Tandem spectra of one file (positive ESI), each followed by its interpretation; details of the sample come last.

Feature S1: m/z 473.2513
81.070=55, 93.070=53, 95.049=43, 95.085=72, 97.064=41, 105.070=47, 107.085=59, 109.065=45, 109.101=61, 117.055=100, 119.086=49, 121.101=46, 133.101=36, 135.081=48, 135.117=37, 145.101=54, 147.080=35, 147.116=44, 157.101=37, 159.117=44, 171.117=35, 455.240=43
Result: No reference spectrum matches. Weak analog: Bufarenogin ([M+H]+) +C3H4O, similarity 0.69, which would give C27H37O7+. Candidate ion formulas, none certain: C27H37O7+ (95% of fragment height); C25H38NaO7+ (100% of fragment height). Under C27H37O7+: fragments: 171.117 C13H15+, 159.117 C12H15+, 157.101 C12H13+, 147.116 C11H15+, 147.080 C10H11O+, 145.101 C11H13+, 135.117 C10H15+, 135.081 C9H11O+, 121.101 C9H13+, 119.086 C9H11+, 117.055 C5H9O3+, 109.101 C8H13+, 109.065 C7H9O+, 107.085 C8H11+, 105.070 C8H9+, 97.064 C6H9O+, 95.085 C7H11+, 95.049 C6H7O+, 93.070 C7H9+, 81.070 C6H9+. Losses from the precursor: H2O to 455.240. RT 8.7 min.

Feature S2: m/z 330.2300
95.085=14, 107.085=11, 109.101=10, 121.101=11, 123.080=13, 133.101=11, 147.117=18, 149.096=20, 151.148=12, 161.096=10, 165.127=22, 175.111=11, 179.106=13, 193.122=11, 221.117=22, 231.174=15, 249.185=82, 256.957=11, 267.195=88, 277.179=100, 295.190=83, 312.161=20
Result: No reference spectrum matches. No formula scored well. Fragments with one fitting formula: 165.127 C11H17O+, 151.148 C11H19+, 123.080 C8H11O+, 121.101 C9H13+, 109.101 C8H13+, 107.085 C8H11+, 95.085 C7H11+. RT 8.7 min.

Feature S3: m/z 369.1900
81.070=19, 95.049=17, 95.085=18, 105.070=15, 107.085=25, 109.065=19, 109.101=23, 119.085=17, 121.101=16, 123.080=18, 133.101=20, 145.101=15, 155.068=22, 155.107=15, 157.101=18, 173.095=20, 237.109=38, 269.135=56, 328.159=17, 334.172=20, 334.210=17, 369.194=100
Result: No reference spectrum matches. No formula scored well. Fragments with one fitting formula: 157.101 C12H13+, 155.107 C9H15O2+, 145.101 C11H13+, 123.080 C8H11O+, 121.101 C9H13+, 119.085 C9H11+, 109.101 C8H13+, 109.065 C7H9O+, 107.085 C8H11+, 105.070 C8H9+, 95.085 C7H11+, 95.049 C6H7O+, 81.070 C6H9+. RT 8.4 min.

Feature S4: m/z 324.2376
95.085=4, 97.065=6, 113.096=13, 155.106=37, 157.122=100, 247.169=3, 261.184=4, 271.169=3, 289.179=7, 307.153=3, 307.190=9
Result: Tentatively 2-[2-[2-(2-hydroxyethoxy)ethoxy]ethoxy]ethyl heptanoate, CCCCCCC(=O)OCCOCCOCCOCCO or a related isomer (C15H30O6, [M+NH4]+). (p = 0.51). RT 8.1 min.
Peak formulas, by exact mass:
  95.085 C7H11+
  97.065 C6H9O+
  113.096 C7H13O+
  155.106 C9H15O2+
  157.122 C9H17O2+
Possible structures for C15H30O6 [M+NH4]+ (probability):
  2-[2-[2-(2-hydroxyethoxy)ethoxy]ethoxy]ethyl heptanoate, CCCCCCC(=O)OCCOCCOCCOCCO 41%
  something else 59%

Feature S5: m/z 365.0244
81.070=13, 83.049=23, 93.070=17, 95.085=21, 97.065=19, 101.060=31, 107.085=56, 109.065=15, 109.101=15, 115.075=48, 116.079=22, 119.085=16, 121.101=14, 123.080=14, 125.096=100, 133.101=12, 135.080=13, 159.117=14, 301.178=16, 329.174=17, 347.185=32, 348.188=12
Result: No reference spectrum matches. Candidate ion formulas, none certain: C10H15NaO11P+ (77% of fragment height). Fragments with one fitting formula: 159.117 C12H15+, 135.080 C9H11O+, 125.096 C8H13O+, 123.080 C8H11O+, 121.101 C9H13+, 119.085 C9H11+, 115.075 C6H11O2+, 109.101 C8H13+, 109.065 C7H9O+, 107.085 C8H11+, 101.060 C5H9O2+, 97.065 C6H9O+, 95.085 C7H11+, 93.070 C7H9+, 83.049 C5H7O+, 81.070 C6H9+. RT 8.4 min.

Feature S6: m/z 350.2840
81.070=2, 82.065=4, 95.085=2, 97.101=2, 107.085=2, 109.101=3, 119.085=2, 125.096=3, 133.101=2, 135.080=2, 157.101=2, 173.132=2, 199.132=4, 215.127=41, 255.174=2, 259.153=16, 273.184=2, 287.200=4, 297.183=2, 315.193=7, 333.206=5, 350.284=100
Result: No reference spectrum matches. No formula scored well. Fragments with one fitting formula: 173.132 C13H17+, 157.101 C12H13+, 125.096 C8H13O+, 119.085 C9H11+, 109.101 C8H13+, 97.101 C7H13+, 95.085 C7H11+, 82.065 C5H8N+. RT 9.4 min.

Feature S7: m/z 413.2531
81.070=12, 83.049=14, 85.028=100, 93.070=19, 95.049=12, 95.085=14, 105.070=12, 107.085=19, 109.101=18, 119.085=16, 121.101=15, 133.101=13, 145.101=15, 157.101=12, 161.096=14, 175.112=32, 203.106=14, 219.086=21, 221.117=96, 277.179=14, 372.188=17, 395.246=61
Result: C22H37O7+; most likely C22H36O7 as [M+H]+. No structure assigned. (p = 0.75). RT 8.7 min.
Peak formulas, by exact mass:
  81.070 C6H9+
  83.049 C5H7O+
  85.028 C4H5O2+
  93.070 C7H9+
  95.049 C6H7O+
  95.085 C7H11+
  105.070 C8H9+
  107.085 C8H11+
  109.101 C8H13+
  119.085 C9H11+
  121.101 C9H13+
  145.101 C11H13+
  157.101 C12H13+
  161.096 C11H13O+
  175.112 C12H15O+
  203.106 C13H15O2+
  219.086 C9H15O6+
  221.117 C13H17O3+
  277.179 C17H25O3+

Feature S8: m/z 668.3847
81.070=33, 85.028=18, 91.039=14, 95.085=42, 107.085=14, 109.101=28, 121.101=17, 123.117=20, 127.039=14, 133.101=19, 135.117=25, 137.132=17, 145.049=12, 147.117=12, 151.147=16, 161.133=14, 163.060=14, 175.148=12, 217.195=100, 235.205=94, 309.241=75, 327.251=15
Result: Best ion formula, uncertain: C31H58NO14+. RT 9.3 min.
Peak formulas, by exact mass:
  81.070 C6H9+
  85.028 C4H5O2+
  91.039 C3H7O3+
  95.085 C7H11+
  107.085 C8H11+
  109.101 C8H13+
  121.101 C9H13+
  123.117 C9H15+
  127.039 C6H7O3+
  135.117 C10H15+
  137.132 C10H17+
  145.049 C6H9O4+
  147.117 C11H15+
  151.147 C11H19+
  161.133 C12H17+
  163.060 C6H11O5+
  175.148 C13H19+
  217.195 C16H25+
  235.205 C16H27O+
  309.241 C19H33O3+
